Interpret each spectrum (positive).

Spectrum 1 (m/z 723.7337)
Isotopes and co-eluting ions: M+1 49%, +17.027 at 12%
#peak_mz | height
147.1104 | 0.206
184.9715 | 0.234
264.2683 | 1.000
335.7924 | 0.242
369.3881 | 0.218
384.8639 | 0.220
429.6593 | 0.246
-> Ion formula probably C46H95N2O3+. Some main peaks are unassigned, so the spectrum may be mixed. RT 845 s. CE 25.

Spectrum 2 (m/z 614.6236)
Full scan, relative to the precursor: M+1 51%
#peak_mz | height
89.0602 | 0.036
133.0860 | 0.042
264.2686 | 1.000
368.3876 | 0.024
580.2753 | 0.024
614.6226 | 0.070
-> Ion formula C42H80NO+; adduct and structure open. A better scan would help confirm this. RT 846 s. CE 25.

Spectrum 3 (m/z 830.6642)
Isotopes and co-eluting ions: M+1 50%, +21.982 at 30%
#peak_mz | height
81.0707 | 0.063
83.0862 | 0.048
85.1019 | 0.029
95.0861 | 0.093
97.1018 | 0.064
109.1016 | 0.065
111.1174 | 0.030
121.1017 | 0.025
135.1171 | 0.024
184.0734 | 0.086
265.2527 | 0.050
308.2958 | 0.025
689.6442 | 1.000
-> Ion formula C47H93NO8P+; adduct and structure open. RT 847 s. CE 25.

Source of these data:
MS platform: Thermo Q Exactive Orbitrap
This injection: run type: pooled QC; method: positive ion mode; chromatography: Reversed phase; ACQUITY UPLC CSH C18 (150 x 2.1mm,1.7um); material: Renal cancer cells (RCC4); sample source: Renal cancer cells (RCC4) Factor Value[Ion
Project: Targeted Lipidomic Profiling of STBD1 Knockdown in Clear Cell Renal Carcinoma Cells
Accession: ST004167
